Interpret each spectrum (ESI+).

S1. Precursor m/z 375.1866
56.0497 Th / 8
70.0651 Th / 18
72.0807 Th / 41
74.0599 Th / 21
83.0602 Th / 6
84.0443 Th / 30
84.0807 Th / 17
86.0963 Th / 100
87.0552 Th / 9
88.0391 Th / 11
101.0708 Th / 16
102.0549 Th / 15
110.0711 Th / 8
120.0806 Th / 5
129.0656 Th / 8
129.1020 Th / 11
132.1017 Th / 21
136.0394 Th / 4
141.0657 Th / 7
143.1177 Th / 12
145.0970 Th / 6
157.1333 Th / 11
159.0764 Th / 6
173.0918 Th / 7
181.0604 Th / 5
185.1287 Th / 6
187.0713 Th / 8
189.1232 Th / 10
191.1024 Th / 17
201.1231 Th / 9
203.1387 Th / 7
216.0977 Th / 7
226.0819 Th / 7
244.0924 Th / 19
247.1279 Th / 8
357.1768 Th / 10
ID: [M+H]+ of C15H26N4O7; a weak lead is Asn-Glu-Ile, CCC(C)C(NC(=O)C(CCC(=O)O)NC(=O)C(N)CC(N)=O)C(=O)O or something close to it. Confidence 0.52. Observed at 1.9 min.
Fragment ions: 56.0497 C3H6N+ | 70.0651 C4H8N+ | 72.0807 C4H10N+ | 74.0599 C3H8NO+ | 83.0602 C4H7N2+ | 84.0443 C4H6NO+ | 84.0807 C5H10N+ | 86.0963 C5H12N+ | 87.0552 C3H7N2O+ | 88.0391 C3H6NO2+ | 101.0708 C4H9N2O+ | 102.0549 C4H8NO2+ | 110.0711 C5H8N3+ | 120.0806 C8H10N+ | 129.0656 C5H9N2O2+ | 129.1020 C6H13N2O+ | 132.1017 C6H14NO2+ | 136.0394 C7H6NO2+ | 141.0657 C6H9N2O2+ | 143.1177 C7H15N2O+ | 145.0970 C6H13N2O2+ | 157.1333 C8H17N2O+ | 159.0764 C6H11N2O3+ | 173.0918 C7H13N2O3+ | 181.0604 C8H9N2O3+ | 185.1287 C9H17N2O2+ | 187.0713 C7H11N2O4+ | 189.1232 C8H17N2O3+ | 191.1024 C7H15N2O4+ | 201.1231 C9H17N2O3+ | 203.1387 C9H19N2O3+ | 216.0977 C8H14N3O4+ | 226.0819 C9H12N3O4+ | 244.0924 C9H14N3O5+ | 247.1279 C10H19N2O5+ | 357.1768 C15H25N4O6+ loss of H2O
Candidates for C15H26N4O7 [M+H]+, with the chance of each: Asn-Glu-Ile, CCC(C)C(NC(=O)C(CCC(=O)O)NC(=O)C(N)CC(N)=O)C(=O)O, p=0.34 | Asn-Glu-Leu, CC(C)CC(NC(=O)C(CCC(=O)O)NC(=O)C(N)CC(N)=O)C(=O)O, p=0.03 | other, p=0.63

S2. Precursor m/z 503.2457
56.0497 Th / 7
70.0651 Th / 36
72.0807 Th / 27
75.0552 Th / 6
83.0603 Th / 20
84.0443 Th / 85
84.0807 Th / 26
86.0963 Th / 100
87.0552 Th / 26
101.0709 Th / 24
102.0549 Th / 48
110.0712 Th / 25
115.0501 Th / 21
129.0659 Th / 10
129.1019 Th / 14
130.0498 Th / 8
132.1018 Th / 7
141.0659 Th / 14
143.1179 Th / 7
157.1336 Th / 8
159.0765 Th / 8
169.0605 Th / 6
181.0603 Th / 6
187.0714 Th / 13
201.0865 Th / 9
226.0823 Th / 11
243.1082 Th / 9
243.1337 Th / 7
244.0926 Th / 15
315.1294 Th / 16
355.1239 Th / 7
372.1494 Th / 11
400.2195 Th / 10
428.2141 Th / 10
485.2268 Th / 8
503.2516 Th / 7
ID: Tentative composition C20H35N6O9+. This ion alone may not settle the call. Confidence 0.50. Observed at 1.9 min.
Fragment ions: 56.0497 C3H6N+ | 70.0651 C4H8N+ | 72.0807 C4H10N+ | 75.0552 C2H7N2O+ | 83.0603 C4H7N2+ | 84.0443 C4H6NO+ | 84.0807 C5H10N+ | 86.0963 C5H12N+ | 87.0552 C3H7N2O+ | 101.0709 C4H9N2O+ | 102.0549 C4H8NO2+ | 110.0712 C5H8N3+ | 115.0501 C4H7N2O2+ | 129.0659 C5H9N2O2+ | 129.1019 C6H13N2O+ | 130.0498 C5H8NO3+ | 132.1018 C6H14NO2+ | 141.0659 C6H9N2O2+ | 143.1179 C7H15N2O+ | 157.1336 C8H17N2O+ | 159.0765 C6H11N2O3+ | 169.0605 C7H9N2O3+ | 181.0603 C8H9N2O3+ | 201.0865 C8H13N2O4+ | 226.0823 C9H12N3O4+ | 243.1082 C9H15N4O4+ | 243.1337 C11H19N2O4+ | 244.0926 C9H14N3O5+ | 315.1294 C12H19N4O6+ | 355.1239 C14H19N4O7+ | 372.1494 C14H22N5O7+ | 428.2141 C18H30N5O7+ loss of C2H5NO2

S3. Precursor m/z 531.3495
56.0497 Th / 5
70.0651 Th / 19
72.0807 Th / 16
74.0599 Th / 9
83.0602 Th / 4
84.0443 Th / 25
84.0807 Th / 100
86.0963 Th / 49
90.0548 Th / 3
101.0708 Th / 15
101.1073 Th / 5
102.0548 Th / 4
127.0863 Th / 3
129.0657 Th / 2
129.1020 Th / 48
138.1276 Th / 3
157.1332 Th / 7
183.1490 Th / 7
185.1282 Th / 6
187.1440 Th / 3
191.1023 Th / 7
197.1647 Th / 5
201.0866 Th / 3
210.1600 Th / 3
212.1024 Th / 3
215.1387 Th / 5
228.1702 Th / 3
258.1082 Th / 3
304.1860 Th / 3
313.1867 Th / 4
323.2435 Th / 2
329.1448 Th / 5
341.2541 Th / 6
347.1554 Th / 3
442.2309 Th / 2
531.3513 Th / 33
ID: Ion C24H47N6O7+, likely [M+H]+ of C24H46N6O7; structure open. Likely class: Carboxylic acids and derivatives. Confidence 0.78. Observed at 2.0 min.
Fragment ions: 56.0497 C3H6N+ | 70.0651 C4H8N+ | 72.0807 C4H10N+ | 74.0599 C3H8NO+ | 84.0443 C4H6NO+ | 84.0807 C5H10N+ | 86.0963 C5H12N+ | 101.0708 C4H9N2O+ | 101.1073 C5H13N2+ | 129.1020 C6H13N2O+ | 157.1332 C8H17N2O+ | 183.1490 C10H19N2O+ | 185.1282 C9H17N2O2+ | 191.1023 C7H15N2O4+ | 197.1647 C11H21N2O+ | 215.1387 C10H19N2O3+ | 313.1867 C14H25N4O4+ | 329.1448 C13H21N4O6+ | 341.2541 C17H33N4O3+ | 531.3513 precursor

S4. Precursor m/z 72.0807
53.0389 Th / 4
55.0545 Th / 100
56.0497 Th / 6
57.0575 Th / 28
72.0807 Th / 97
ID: Composition C4H10N+; not identified further. Confidence 1.00. Observed at 2.1 min.
Fragment ions: 55.0545 C4H7+ loss of NH3 | 56.0497 C3H6N+ loss of CH4 | 72.0807 precursor

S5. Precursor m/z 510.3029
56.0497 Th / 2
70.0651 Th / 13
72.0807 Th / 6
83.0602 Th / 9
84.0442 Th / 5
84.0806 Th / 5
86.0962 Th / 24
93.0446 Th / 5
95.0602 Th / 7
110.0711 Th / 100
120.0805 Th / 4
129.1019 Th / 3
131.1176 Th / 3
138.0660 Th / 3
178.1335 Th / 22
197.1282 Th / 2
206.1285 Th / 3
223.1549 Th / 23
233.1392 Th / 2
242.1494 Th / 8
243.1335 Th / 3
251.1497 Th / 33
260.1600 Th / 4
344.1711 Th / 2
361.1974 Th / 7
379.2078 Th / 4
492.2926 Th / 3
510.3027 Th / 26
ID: Ion C23H40N7O6+, likely [M+H]+ of C23H39N7O6; structure open. Confidence 0.75. Observed at 2.2 min.
Fragment ions: 70.0651 C4H8N+ | 72.0807 C4H10N+ | 83.0602 C4H7N2+ | 84.0442 C4H6NO+ | 84.0806 C5H10N+ | 86.0962 C5H12N+ | 93.0446 C5H5N2+ | 95.0602 C5H7N2+ | 110.0711 C5H8N3+ | 178.1335 C10H16N3+ | 223.1549 C11H19N4O+ | 242.1494 C11H20N3O3+ | 251.1497 C12H19N4O2+ | 361.1974 C17H25N6O3+ | 510.3027 precursor

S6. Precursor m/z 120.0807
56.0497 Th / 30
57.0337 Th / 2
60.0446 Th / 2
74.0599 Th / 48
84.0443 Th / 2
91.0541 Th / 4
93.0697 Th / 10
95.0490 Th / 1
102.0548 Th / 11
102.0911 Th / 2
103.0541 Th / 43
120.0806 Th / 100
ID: Composition C8H10N+; not identified further. Confidence 1.00. Observed at 2.2 min.
Fragment ions: 56.0497 C3H6N+ loss of C5H4 | 91.0541 C7H7+ loss of CH3N | 93.0697 C7H9+ loss of HCN | 103.0541 C8H7+ loss of NH3 | 120.0806 precursor

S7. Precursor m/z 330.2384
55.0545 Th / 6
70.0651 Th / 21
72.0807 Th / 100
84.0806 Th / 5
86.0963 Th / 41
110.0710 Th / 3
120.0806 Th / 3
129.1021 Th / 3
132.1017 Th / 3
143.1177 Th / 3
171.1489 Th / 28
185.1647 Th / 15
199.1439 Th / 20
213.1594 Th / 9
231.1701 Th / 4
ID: Ion C16H32N3O4+, likely [M+H]+ of C16H31N3O4; structure open. Confidence 1.00. Observed at 2.3 min.
Fragment ions: 55.0545 C4H7+ | 70.0651 C4H8N+ | 72.0807 C4H10N+ | 84.0806 C5H10N+ | 86.0963 C5H12N+ | 171.1489 C9H19N2O+ | 185.1647 C10H21N2O+ | 199.1439 C10H19N2O2+ | 213.1594 C11H21N2O2+ | 231.1701 C11H23N2O3+ loss of C5H9NO
Candidates for C16H31N3O4 [M+H]+, with the chance of each: Val-Val-Ile, CCC(C)C(NC(=O)C(NC(=O)C(N)C(C)C)C(C)C)C(=O)O, p=0.11 | other, p=0.89

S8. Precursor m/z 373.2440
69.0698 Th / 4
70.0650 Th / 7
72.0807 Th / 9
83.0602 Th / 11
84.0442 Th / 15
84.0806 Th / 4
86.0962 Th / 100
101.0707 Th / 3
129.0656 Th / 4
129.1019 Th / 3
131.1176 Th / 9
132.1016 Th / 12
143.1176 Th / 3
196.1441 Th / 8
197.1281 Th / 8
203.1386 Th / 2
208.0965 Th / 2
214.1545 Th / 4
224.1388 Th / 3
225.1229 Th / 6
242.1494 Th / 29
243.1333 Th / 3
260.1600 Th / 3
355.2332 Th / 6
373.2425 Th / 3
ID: [M+H]+ of C17H32N4O5; a weak lead is Gln-Leu-Ile, CCC(C)C(NC(=O)C(CC(C)C)NC(=O)C(N)CCC(N)=O)C(=O)O or something close to it. Likely class: Carboxylic acids and derivatives. Confidence 0.51. Observed at 2.3 min.
Fragment ions: 69.0698 C5H9+ | 70.0650 C4H8N+ | 72.0807 C4H10N+ | 83.0602 C4H7N2+ | 84.0442 C4H6NO+ | 84.0806 C5H10N+ | 86.0962 C5H12N+ | 131.1176 C6H15N2O+ | 132.1016 C6H14NO2+ | 196.1441 C10H18N3O+ | 197.1281 C10H17N2O2+ | 214.1545 C10H20N3O2+ | 225.1229 C11H17N2O3+ | 242.1494 C11H20N3O3+ | 355.2332 C17H31N4O4+ loss of H2O | 373.2425 precursor

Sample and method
Sample origin: Mus musculus
Acquired on: Q Exactive
Preparation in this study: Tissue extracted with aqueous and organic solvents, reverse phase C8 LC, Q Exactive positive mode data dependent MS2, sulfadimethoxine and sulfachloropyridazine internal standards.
This injection: health: Chagas disease; setting: duodenum; material: small intestine tissue; treatment: Trypanosoma cruzi infection; time: 12 days post infection; method: C8 reverse phase, positive mode, Q Exactive ddMS2; distance from anus: 50 cm
Project: Mice GIMap Small-Intestine Positive
MassIVE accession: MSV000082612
